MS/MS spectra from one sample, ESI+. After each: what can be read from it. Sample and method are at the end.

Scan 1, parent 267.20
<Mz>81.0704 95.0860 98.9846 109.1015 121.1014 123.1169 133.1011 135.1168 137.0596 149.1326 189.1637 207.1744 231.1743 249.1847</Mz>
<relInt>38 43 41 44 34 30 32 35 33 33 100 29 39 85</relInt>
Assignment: No confident match or formula. It comes off at 6.1 min.

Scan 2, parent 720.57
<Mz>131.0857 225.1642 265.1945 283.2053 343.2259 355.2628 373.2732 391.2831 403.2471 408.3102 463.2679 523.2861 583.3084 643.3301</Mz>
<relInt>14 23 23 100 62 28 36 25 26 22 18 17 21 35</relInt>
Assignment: Low-mass fragments fit 131.0857 C10H11+. It comes off at 6.1 min.

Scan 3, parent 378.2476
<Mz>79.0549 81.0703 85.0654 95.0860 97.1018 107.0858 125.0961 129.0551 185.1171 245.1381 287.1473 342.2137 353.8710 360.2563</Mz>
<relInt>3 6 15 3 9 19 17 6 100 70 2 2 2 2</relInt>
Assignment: Low-mass fragments fit 129.0551 C6H9O3+, 125.0961 C8H13O+, 107.0858 C8H11+, 97.1018 C7H13+, 85.0654 C5H9O+, 81.0703 C6H9+. It comes off at 6.2 min.

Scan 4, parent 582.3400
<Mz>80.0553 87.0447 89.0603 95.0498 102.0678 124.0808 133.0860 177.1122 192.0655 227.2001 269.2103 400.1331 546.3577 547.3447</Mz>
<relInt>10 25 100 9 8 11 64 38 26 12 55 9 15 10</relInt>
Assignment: Low-mass fragments fit 95.0498 C6H7O+, 89.0603 C4H9O2+, 87.0447 C4H7O2+. Commonly read as 89.0603 (polyethylene glycol unit), though other structures fit. It comes off at 6.1 min.

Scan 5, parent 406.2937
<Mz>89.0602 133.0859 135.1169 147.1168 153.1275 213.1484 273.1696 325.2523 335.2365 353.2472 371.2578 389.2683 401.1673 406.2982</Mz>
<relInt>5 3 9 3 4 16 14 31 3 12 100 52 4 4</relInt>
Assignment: Low-mass fragments fit 135.1169 C10H15+. It comes off at 6.6 min.

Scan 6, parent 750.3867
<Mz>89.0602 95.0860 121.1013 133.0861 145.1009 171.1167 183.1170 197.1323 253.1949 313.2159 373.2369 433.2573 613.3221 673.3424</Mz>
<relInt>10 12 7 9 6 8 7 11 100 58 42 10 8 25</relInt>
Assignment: Low-mass fragments fit 171.1167 C13H15+, 145.1009 C11H13+, 121.1013 C9H13+, 95.0860 C7H11+, 89.0602 C4H9O2+. It comes off at 6.5 min.

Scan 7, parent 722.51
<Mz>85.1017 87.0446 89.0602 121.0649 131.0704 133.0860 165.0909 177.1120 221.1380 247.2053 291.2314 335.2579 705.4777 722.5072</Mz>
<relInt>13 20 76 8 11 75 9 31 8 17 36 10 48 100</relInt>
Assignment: Low-mass fragments fit 131.0704 C6H11O3+, 121.0649 C8H9O+, 89.0602 C4H9O2+, 87.0446 C4H7O2+, 85.1017 C6H13+. Commonly read as 89.0602 (polyethylene glycol unit), though other structures fit. It comes off at 7.2 min.

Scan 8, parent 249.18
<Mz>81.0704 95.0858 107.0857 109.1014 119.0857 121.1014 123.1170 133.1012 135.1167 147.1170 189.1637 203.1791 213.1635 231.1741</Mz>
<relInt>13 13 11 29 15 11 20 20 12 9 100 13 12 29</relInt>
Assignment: No annotation. It comes off at 6.2 min.

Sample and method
Sample origin: Homo sapiens
Mass spectrometer: Q Exactive
Sample metadata: method: Q Exactive; material: feces
Dataset: AMG SeedGrant
Tags: fecal, American gut, uk gut
Repository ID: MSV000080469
